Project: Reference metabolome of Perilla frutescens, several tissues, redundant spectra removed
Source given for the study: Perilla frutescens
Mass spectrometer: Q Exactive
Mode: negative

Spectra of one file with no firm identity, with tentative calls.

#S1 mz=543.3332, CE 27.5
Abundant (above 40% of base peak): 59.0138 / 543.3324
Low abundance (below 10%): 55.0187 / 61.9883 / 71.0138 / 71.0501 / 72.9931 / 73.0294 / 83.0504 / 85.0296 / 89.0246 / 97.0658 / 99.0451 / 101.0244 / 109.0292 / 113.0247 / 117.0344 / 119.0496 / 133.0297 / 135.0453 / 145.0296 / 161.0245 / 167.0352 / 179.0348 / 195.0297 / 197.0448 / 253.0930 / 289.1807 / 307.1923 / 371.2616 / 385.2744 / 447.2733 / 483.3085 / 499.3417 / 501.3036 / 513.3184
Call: Best ion formula, uncertain: C32H47O7-.
Peak assignments: 59.0138: C2H3O2- | 71.0138: C3H3O2- | 71.0501: C4H7O- | 72.9931: C2HO3- | 73.0294: C3H5O2- | 83.0504: C5H7O- | 85.0296: C4H5O2- | 97.0658: C6H9O- | 99.0451: C5H7O2- | 101.0244: C4H5O3- | 133.0297: C8H5O2- | 135.0453: C8H7O2- | 145.0296: C9H5O2- | 161.0245: C9H5O3- | 179.0348: C9H7O4- | 195.0297: C9H7O5- | 289.1807: C18H25O3- | 307.1923: C18H27O4- | 543.3324: precursor

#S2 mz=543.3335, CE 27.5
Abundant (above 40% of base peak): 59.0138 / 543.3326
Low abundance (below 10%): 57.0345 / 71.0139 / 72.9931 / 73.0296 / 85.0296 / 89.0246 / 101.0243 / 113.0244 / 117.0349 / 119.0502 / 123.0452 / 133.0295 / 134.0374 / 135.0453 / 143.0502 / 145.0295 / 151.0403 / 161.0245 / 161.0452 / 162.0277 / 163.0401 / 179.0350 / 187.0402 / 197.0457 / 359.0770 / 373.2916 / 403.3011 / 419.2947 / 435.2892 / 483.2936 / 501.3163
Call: Likely formula C32H48O7 ([M-H]-, ion C32H47O7-).
Peak assignments: 59.0138: C2H3O2- | 71.0139: C3H3O2- | 133.0295: C8H5O2- | 135.0453: C8H7O2- | 145.0295: C9H5O2- | 161.0245: C9H5O3- | 187.0402: C11H7O3- | 403.3011: C29H39O- | 543.3326: precursor

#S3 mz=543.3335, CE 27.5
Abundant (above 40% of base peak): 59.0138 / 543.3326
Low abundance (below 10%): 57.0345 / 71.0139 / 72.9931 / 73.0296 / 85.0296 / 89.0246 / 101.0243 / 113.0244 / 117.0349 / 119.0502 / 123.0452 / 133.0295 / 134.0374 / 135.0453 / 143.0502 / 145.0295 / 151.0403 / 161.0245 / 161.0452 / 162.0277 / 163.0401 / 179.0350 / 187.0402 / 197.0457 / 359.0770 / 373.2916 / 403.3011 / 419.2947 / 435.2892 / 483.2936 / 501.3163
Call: Likely formula C32H48O7 ([M-H]-, ion C32H47O7-).
Peak assignments: 59.0138: C2H3O2- | 71.0139: C3H3O2- | 133.0295: C8H5O2- | 135.0453: C8H7O2- | 145.0295: C9H5O2- | 161.0245: C9H5O3- | 187.0402: C11H7O3- | 403.3011: C29H39O- | 543.3326: precursor

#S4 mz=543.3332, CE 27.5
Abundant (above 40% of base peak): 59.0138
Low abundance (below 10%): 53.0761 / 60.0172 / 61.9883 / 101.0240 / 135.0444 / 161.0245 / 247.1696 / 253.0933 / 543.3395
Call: Likely formula C32H48O7 ([M-H]-, ion C32H47O7-).
Ranked candidates for C32H48O7 [M-H]-: 0.10 Acantrifoic acid A, C=C(CO)C1CCC2(C(=O)O)CCC3(C)C(CCC4C5(C)CCC(OC(C)=O)C(C)(C(=O)O)C5CCC43C)C12 | 0.90 something else
Peak assignments: 59.0138: C2H3O2- | 543.3395: precursor

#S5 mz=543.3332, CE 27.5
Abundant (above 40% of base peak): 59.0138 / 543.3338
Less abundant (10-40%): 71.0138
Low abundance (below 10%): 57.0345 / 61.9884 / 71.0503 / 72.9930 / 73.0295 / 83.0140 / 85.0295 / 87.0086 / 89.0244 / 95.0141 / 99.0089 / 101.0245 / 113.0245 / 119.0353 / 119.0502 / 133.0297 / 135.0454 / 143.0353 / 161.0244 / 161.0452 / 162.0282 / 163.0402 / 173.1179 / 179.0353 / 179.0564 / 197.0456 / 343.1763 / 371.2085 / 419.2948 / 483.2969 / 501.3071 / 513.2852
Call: Likely formula C32H48O7 ([M-H]-, ion C32H47O7-).
Peak assignments: 59.0138: C2H3O2- | 71.0138: C3H3O2- | 73.0295: C3H5O2- | 85.0295: C4H5O2- | 89.0244: C3H5O3- | 101.0245: C4H5O3- | 113.0245: C5H5O3- | 119.0502: C8H7O- | 135.0454: C8H7O2- | 161.0244: C9H5O3- | 161.0452: C6H9O5- | 163.0402: C9H7O3- | 543.3338: precursor

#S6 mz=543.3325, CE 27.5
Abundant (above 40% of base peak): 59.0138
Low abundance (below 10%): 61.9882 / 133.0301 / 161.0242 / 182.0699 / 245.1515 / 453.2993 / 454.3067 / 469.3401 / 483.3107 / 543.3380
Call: Likely formula C32H48O7 ([M-H]-, ion C32H47O7-).
Ranked candidates for C32H48O7 [M-H]-: 0.11 Acantrifoic acid A, C=C(CO)C1CCC2(C(=O)O)CCC3(C)C(CCC4C5(C)CCC(OC(C)=O)C(C)(C(=O)O)C5CCC43C)C12 | 0.89 something else
Peak assignments: 59.0138: C2H3O2- | 543.3380: precursor

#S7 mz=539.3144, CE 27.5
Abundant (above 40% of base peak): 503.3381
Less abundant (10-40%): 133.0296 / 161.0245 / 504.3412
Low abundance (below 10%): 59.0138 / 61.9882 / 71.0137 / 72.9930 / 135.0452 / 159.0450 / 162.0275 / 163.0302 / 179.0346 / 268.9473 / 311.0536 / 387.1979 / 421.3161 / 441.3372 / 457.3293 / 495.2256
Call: Likely formula C30H48O6 ([M+Cl]-, ion C30H48ClO6-).
Peak assignments: 59.0138: C2H3O2- | 133.0296: C8H5O2- | 135.0452: C8H7O2- | 161.0245: C9H5O3- | 179.0346: C9H7O4- | 441.3372: C29H45O3- loss of CH3ClO3 | 503.3381: C30H47O6- loss of HCl

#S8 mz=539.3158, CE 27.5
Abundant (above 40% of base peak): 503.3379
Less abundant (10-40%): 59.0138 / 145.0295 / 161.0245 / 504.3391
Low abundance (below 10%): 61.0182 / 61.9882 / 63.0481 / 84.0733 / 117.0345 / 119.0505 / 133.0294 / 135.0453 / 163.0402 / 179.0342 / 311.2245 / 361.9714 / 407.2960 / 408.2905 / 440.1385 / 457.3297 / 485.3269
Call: Likely formula C30H48O6 ([M+Cl]-, ion C30H48ClO6-).
Peak assignments: 59.0138: C2H3O2- | 117.0345: C8H5O- | 133.0294: C8H5O2- | 135.0453: C8H7O2- | 145.0295: C9H5O2- | 161.0245: C9H5O3- | 163.0402: C9H7O3- | 311.2245: C18H31O4- | 407.2960: C28H39O2- | 485.3269: C30H45O5- loss of H3ClO | 503.3379: C30H47O6- loss of HCl

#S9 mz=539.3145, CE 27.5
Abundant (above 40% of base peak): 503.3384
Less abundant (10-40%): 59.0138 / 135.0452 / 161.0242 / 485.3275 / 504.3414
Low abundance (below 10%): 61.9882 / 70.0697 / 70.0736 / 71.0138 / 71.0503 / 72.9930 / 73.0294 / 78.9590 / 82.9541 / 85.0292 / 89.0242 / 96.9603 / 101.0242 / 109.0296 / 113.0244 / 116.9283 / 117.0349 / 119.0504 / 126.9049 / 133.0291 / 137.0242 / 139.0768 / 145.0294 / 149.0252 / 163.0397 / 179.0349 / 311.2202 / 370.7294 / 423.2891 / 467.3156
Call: Likely formula C30H48O6 ([M+Cl]-, ion C30H48ClO6-).
Peak assignments: 59.0138: C2H3O2- | 71.0138: C3H3O2- | 72.9930: C2HO3- | 82.9541: ClO3- | 133.0291: C8H5O2- | 135.0452: C8H7O2- | 139.0768: C8H11O2- | 145.0294: C9H5O2- | 161.0242: C9H5O3- | 179.0349: C9H7O4- | 485.3275: C30H45O5- loss of H3ClO | 503.3384: C30H47O6- loss of HCl

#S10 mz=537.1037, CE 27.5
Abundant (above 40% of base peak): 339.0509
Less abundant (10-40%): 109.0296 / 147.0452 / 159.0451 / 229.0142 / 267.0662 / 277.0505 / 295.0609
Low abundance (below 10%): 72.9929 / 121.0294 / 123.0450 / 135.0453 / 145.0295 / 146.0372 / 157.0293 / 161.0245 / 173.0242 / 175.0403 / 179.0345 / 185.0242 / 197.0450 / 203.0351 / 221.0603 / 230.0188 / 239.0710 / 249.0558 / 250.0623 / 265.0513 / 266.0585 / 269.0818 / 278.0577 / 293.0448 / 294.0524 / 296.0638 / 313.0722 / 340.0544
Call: Tentatively O=C(OC(Cc1ccc(O)c(O)c1)C(=O)O)C1=Cc2cc(O)c(O)cc2C(c2ccc(O)c(O)c2)C1C(=O)O or a related isomer (C27H22O12, [M-H]-).
Ranked candidates for C27H22O12 [M-H]-: 0.09 O=C(OC(Cc1ccc(O)c(O)c1)C(=O)O)C1=Cc2cc(O)c(O)cc2C(c2ccc(O)c(O)c2)C1C(=O)O | 0.03 O=C(O)C=Cc1ccc(O)c(O)c1C(=Cc1ccc(O)c(O)c1)C(=O)OC(Cc1ccc(O)c(O)c1)C(=O)O | 0.88 something else
Peak assignments: 109.0296: C6H5O2- | 135.0453: C8H7O2- | 145.0295: C9H5O2- | 147.0452: C9H7O2- | 159.0451: C10H7O2- | 249.0558: C16H9O3- | 267.0662: C16H11O4- | 269.0818: C16H13O4- | 277.0505: C17H9O4- | 295.0609: C17H11O5- | 339.0509: C18H11O7-

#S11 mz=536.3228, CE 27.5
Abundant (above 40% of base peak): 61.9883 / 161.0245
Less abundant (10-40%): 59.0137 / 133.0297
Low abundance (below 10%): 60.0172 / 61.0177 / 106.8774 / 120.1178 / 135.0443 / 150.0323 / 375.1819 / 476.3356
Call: Best ion formula, uncertain: C29H46NO8-.
Peak assignments: 59.0137: C2H3O2- | 133.0297: C8H5O2- | 161.0245: C9H5O3- | 375.1819: C21H27O6-

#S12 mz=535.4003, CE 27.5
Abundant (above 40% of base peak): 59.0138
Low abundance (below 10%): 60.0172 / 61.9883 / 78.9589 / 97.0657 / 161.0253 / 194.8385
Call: Best ion formula, uncertain: C32H55O6-.
Peak assignments: 59.0138: C2H3O2-

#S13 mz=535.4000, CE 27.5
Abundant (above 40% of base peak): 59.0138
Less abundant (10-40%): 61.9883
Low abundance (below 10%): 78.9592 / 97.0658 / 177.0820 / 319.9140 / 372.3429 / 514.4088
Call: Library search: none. Ranked ion formulas (unconfirmed): C32H55O6- (53% of fragment height). Small ions: 59.0138 C2H3O2-.

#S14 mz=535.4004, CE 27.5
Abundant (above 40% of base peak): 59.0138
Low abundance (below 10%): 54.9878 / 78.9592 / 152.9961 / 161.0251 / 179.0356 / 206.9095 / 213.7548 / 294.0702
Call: Best ion formula, uncertain: C32H55O6-.
Peak assignments: 59.0138: C2H3O2-

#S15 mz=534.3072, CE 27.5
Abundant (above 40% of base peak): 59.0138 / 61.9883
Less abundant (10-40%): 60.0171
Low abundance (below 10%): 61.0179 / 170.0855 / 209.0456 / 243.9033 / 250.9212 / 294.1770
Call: Best ion formula, uncertain: C29H44NO8-.
Peak assignments: 59.0138: C2H3O2-

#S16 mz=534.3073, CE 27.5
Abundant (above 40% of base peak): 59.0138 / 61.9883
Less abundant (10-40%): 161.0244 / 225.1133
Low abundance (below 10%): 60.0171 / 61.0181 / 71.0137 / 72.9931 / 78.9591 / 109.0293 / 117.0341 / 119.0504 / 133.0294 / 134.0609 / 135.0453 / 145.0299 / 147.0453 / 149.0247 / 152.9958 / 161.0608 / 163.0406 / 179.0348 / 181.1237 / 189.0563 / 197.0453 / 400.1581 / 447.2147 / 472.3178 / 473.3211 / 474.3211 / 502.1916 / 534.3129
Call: Best ion formula, uncertain: C29H44NO8-.
Peak assignments: 59.0138: C2H3O2- | 133.0294: C8H5O2- | 135.0453: C8H7O2- | 145.0299: C9H5O2- | 161.0244: C9H5O3- | 179.0348: C9H7O4- | 225.1133: C12H17O4- | 534.3129: precursor
